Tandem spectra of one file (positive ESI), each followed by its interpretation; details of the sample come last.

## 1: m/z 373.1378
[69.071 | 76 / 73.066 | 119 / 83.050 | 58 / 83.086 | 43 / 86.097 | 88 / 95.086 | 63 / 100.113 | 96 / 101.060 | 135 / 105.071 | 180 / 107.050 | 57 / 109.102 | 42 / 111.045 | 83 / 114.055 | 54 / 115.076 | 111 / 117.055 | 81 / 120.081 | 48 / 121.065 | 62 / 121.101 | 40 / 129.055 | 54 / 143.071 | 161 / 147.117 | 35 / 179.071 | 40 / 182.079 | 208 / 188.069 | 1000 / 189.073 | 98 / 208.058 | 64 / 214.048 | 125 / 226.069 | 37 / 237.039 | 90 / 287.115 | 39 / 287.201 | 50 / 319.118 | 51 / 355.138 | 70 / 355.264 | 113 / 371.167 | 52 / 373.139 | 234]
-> By mass alone: 129.055 C6H9O3+, 121.065 C8H9O+, 117.055 C5H9O3+, 115.076 C6H11O2+, 114.055 C5H8NO2+, 111.045 C6H7O2+, 107.050 C7H7O+, 105.071 C8H9+, 101.060 C5H9O2+, 100.113 C6H14N+, 95.086 C7H11+, 86.097 C5H12N+, 83.050 C5H7O+, 73.066 C4H9O+. tR 405 s.

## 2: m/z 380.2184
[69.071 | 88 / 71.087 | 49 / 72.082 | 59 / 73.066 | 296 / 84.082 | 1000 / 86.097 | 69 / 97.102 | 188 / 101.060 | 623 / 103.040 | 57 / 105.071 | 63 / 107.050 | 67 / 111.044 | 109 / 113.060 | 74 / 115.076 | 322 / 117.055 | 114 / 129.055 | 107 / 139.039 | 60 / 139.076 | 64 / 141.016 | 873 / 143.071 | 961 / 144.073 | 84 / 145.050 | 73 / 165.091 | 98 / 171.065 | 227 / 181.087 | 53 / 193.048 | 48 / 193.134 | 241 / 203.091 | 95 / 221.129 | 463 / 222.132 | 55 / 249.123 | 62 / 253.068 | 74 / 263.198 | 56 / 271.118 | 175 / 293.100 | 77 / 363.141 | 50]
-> By mass alone: 129.055 C6H9O3+, 117.055 C5H9O3+, 115.076 C6H11O2+, 113.060 C6H9O2+, 111.044 C6H7O2+, 107.050 C7H7O+, 105.071 C8H9+, 103.040 C4H7O3+, 101.060 C5H9O2+, 97.102 C7H13+, 86.097 C5H12N+, 84.082 C5H10N+. Commonly read as 84.082 (lysine or pipecolate immonium), though other structures fit. tR 406 s.

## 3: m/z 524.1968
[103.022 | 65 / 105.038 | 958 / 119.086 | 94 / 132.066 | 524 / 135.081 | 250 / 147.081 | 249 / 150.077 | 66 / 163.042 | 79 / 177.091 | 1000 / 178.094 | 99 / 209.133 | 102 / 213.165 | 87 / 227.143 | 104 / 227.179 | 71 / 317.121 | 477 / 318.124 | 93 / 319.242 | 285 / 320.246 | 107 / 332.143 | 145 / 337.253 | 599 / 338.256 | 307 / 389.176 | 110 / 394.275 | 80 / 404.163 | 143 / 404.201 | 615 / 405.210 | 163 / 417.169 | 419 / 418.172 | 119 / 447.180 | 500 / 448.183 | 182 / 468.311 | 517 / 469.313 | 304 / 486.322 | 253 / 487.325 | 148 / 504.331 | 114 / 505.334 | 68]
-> By mass alone: 135.081 C9H11O+, 132.066 C5H10NO3+, 119.086 C9H11+. tR 405 s.

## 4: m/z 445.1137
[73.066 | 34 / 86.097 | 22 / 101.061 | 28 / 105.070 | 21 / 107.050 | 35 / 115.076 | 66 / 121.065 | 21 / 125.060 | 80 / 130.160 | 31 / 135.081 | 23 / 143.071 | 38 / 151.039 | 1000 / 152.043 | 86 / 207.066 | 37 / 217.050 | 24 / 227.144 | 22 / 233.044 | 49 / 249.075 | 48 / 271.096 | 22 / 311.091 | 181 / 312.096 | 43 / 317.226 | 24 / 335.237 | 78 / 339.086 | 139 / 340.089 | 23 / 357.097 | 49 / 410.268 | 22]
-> Tentative formulas, best first: C23H17N4O6+ 0.11. By mass alone: 125.060 C7H9O2+, 115.076 C6H11O2+. tR 403 s.

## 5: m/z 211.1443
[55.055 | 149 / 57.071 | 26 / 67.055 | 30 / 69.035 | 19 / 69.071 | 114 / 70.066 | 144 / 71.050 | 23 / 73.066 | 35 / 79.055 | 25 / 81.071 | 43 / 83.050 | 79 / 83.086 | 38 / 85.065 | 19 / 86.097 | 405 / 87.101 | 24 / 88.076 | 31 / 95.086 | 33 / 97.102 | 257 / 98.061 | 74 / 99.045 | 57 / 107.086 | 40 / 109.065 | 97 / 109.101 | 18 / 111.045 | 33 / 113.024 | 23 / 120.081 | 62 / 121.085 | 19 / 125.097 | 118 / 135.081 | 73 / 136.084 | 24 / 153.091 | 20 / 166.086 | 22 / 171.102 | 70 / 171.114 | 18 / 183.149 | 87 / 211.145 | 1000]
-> Best ion formula, uncertain: C11H19N2O2+. tR 407 s.
Assigned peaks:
55.055 C4H7+
57.071 C4H9+
67.055 C5H7+
69.035 C4H5O+
69.071 C5H9+
70.066 C4H8N+
71.050 C4H7O+
73.066 C4H9O+
79.055 C6H7+
81.071 C6H9+
83.050 C5H7O+
83.086 C6H11+
85.065 C5H9O+
86.097 C5H12N+
88.076 C4H10NO+
95.086 C7H11+
97.102 C7H13+
98.061 C5H8NO+
99.045 C5H7O2+
107.086 C8H11+
109.065 C7H9O+
109.101 C8H13+
111.045 C6H7O2+
120.081 C8H10N+
125.097 C8H13O+
135.081 C9H11O+
153.091 C9H13O2+
166.086 C9H12NO2+
171.114 C8H15N2O2+
183.149 C10H19N2O+
211.145 precursor

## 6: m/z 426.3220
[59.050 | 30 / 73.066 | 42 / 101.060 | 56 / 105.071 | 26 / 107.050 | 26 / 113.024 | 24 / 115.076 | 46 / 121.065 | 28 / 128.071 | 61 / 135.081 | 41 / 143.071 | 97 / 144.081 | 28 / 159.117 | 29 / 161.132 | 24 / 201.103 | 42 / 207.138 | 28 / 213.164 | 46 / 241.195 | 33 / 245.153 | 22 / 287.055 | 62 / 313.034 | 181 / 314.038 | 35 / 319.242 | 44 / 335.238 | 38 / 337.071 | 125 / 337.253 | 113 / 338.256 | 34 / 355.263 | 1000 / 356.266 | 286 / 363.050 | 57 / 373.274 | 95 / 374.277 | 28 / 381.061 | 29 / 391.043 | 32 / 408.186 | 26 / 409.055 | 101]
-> Likely cholic acid, CC(CCC(=O)O)C1CCC2C3C(O)CC4CC(O)CCC4(C)C3CC(O)C12C or a close isomer (C24H40O5, [M+NH4]+). Likely class: Steroids and steroid derivatives. tR 411 s.
Assigned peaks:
73.066 C4H9O+
101.060 C5H9O2+
115.076 C6H11O2+
135.081 C9H11O+
213.164 C16H21+
337.253 C24H33O+
355.263 C24H35O2+
373.274 C24H37O3+
Chance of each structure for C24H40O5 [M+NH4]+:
Muricholic acid, CC(CCC(=O)O)C1CCC2C3C(O)C(O)C4CC(O)CCC4(C)C3CCC12C (0.25)
cholic acid, CC(CCC(=O)O)C1CCC2C3C(O)CC4CC(O)CCC4(C)C3CC(O)C12C (0.14)
CC(CCC(=O)O)C1CC(O)C2C3CCC4CC(O)CCC4(C)C3C(O)CC12C (0.04)
none of these (0.57)

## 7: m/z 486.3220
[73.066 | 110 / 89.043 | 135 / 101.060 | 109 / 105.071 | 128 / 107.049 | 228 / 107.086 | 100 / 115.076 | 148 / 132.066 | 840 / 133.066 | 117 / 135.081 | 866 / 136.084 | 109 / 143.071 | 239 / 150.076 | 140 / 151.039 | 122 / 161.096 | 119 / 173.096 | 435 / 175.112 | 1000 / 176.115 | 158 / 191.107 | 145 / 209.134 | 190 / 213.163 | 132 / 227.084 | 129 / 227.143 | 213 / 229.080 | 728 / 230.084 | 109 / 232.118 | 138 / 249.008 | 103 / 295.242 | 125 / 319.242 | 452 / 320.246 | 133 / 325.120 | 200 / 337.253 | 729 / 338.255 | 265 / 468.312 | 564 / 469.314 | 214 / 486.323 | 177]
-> Best ion formula, uncertain: C29H44NO5+. This scan alone may not settle the call. tR 402 s.
Assigned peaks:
73.066 C4H9O+
101.060 C5H9O2+
105.071 C8H9+
107.049 C7H7O+
107.086 C8H11+
115.076 C6H11O2+
132.066 C5H10NO3+
133.066 C9H9O+
135.081 C9H11O+
150.076 C5H12NO4+
151.039 C8H7O3+
161.096 C11H13O+
173.096 C12H13O+
175.112 C12H15O+
191.107 C12H15O2+
227.143 C16H19O+
232.118 C10H18NO5+
295.242 C22H31+
319.242 C24H31+
337.253 C24H33O+
468.312 C29H42NO4+
486.323 precursor

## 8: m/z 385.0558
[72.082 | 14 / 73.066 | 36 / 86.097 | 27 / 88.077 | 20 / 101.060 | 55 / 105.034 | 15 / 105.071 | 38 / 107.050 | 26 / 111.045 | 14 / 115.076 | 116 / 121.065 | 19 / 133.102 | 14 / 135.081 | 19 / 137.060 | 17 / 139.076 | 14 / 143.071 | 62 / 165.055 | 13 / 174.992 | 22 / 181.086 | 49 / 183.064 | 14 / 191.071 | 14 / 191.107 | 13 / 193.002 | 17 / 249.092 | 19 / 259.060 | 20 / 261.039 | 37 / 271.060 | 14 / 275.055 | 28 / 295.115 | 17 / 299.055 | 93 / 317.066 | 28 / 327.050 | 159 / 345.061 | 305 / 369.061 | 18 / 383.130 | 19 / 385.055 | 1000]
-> Tentative formulas, best first: C19H13O9+ 0.86. Under C19H13O9+: fragments: 327.050 C17H11O7+, 299.055 C16H11O6+, 261.039 C13H9O6+, 107.050 C7H7O+, 105.034 C7H5O+. tR 410 s.

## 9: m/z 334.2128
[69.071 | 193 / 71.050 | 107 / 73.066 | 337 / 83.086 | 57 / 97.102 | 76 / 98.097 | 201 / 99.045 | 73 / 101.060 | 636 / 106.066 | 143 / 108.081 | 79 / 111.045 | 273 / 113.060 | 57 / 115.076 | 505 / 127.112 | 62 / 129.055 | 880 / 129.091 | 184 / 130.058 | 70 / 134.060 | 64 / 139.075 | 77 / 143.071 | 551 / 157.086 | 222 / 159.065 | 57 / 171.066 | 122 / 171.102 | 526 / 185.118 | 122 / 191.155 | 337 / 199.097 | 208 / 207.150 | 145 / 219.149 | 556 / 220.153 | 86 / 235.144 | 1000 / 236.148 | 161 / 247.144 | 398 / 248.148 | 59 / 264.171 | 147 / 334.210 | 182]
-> Tentative formulas, best first: C18H28N3O3+ 0.21. By mass alone: 129.091 C7H13O2+, 129.055 C6H9O3+, 127.112 C8H15O+, 115.076 C6H11O2+, 113.060 C6H9O2+, 111.045 C6H7O2+, 108.081 C7H10N+, 106.066 C7H8N+, 101.060 C5H9O2+, 99.045 C5H7O2+, 98.097 C6H12N+, 97.102 C7H13+, 83.086 C6H11+. tR 411 s.

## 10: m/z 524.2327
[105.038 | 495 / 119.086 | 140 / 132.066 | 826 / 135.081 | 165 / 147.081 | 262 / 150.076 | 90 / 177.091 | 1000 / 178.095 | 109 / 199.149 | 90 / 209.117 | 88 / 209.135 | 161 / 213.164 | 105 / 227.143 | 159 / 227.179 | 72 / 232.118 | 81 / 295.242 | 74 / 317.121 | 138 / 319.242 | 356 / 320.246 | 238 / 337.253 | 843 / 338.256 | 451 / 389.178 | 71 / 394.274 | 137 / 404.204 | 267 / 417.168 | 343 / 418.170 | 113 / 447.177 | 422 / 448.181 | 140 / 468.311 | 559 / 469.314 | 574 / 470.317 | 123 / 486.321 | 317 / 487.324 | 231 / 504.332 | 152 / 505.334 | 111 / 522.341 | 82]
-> By mass alone: 135.081 C9H11O+, 132.066 C5H10NO3+, 119.086 C9H11+. tR 404 s.

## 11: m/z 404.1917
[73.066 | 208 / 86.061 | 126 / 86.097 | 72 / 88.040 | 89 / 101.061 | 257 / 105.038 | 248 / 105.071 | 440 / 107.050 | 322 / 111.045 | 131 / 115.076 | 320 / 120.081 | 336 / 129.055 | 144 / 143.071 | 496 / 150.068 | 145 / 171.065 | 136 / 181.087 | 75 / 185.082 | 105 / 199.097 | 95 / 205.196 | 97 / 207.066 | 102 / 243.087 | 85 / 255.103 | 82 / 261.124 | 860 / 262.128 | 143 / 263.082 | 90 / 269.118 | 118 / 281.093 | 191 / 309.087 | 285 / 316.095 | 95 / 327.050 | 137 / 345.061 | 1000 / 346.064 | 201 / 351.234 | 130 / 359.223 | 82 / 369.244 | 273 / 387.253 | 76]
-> By mass alone: 129.055 C6H9O3+, 120.081 C8H10N+, 115.076 C6H11O2+, 111.045 C6H7O2+, 107.050 C7H7O+, 105.071 C8H9+, 101.061 C5H9O2+, 88.040 C3H6NO2+, 86.061 C4H8NO+. Commonly read as 120.081 (phenylalanine immonium), though other structures fit. tR 408 s.

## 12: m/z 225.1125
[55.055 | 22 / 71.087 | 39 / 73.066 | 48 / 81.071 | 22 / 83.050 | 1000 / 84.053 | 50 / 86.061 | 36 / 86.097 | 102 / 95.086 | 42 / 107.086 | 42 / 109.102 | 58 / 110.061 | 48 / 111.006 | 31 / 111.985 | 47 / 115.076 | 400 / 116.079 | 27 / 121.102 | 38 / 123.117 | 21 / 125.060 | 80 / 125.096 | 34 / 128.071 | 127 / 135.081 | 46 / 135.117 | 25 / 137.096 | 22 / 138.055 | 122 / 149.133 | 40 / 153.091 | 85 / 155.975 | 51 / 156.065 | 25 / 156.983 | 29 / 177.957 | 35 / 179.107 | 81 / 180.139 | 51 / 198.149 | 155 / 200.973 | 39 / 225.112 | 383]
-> By mass alone: 125.060 C7H9O2+, 115.076 C6H11O2+, 109.102 C8H13+, 86.097 C5H12N+, 83.050 C5H7O+. tR 406 s.

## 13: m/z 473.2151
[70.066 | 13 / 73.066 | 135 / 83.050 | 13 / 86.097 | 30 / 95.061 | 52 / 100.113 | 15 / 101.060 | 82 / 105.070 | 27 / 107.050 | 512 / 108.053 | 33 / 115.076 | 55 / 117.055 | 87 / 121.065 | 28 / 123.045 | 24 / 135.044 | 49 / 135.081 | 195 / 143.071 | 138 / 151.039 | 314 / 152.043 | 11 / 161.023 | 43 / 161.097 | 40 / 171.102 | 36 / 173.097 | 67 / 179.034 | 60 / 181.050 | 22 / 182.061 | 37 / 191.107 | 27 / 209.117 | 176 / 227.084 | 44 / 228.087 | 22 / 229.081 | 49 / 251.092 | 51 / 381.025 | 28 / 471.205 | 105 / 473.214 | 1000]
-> By mass alone: 135.081 C9H11O+, 121.065 C8H9O+, 117.055 C5H9O3+, 115.076 C6H11O2+, 107.050 C7H7O+, 105.070 C8H9+, 101.060 C5H9O2+, 95.061 C5H7N2+, 86.097 C5H12N+. tR 404 s.

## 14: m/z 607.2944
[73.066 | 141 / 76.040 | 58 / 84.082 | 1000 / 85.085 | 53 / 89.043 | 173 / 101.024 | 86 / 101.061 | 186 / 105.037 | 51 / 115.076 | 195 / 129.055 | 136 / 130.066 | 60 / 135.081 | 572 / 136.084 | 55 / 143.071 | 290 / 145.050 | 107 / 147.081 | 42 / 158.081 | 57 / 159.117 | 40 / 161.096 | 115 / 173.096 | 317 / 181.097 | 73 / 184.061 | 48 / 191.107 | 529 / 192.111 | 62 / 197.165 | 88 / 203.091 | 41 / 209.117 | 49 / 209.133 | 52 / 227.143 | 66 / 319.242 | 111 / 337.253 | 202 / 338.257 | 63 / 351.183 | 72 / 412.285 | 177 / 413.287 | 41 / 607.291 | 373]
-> By mass alone: 135.081 C9H11O+, 130.066 C9H8N+, 129.055 C6H9O3+, 115.076 C6H11O2+, 101.061 C5H9O2+, 101.024 C4H5O3+, 84.082 C5H10N+, 76.040 C2H6NO2+. Commonly read as 84.082 (lysine or pipecolate immonium), though other structures fit. tR 407 s.

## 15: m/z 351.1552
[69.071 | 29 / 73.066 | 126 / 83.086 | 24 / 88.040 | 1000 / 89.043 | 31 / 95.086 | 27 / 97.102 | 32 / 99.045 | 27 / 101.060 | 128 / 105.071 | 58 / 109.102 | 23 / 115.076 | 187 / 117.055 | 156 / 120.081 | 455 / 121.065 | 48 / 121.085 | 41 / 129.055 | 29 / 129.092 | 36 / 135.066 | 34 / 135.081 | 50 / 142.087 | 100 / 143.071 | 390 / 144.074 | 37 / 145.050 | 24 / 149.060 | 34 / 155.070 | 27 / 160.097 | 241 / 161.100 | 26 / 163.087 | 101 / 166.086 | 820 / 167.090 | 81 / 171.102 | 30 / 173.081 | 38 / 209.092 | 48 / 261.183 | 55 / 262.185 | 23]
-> Tentative formulas, best first: C17H23N2O6+ 0.28. By mass alone: 142.087 C7H12NO2+, 120.081 C8H10N+, 117.055 C5H9O3+, 115.076 C6H11O2+, 105.071 C8H9+, 101.060 C5H9O2+, 88.040 C3H6NO2+. Commonly read as 120.081 (phenylalanine immonium), though other structures fit. tR 403 s.

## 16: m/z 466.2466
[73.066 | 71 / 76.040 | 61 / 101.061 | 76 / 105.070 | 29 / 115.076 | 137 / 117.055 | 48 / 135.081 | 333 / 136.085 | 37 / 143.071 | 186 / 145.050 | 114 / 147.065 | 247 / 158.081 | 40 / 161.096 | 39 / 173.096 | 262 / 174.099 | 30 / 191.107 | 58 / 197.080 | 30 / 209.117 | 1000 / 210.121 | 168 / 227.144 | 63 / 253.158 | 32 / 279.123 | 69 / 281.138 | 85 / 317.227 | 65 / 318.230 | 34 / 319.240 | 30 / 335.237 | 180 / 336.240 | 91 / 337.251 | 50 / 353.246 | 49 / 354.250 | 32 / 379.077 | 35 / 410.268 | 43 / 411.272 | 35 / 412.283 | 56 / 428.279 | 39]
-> By mass alone: 145.050 C6H9O4+, 135.081 C9H11O+, 115.076 C6H11O2+, 101.061 C5H9O2+. tR 407 s.

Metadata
Organism or sample type: Fusarium fujikuroi
Mass spectrometer: Q Exactive
Study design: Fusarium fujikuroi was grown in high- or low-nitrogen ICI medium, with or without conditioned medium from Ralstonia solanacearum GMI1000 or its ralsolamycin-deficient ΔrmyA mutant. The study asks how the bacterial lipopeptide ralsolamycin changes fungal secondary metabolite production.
Run details: treatment: conditioned medium of R. solanacearum GMI1000 (ralsolamycin producer); material: culture extract; medium: high-nitrogen ICI medium (60 mM NH4NO3)
Title: Fusarium
Accession: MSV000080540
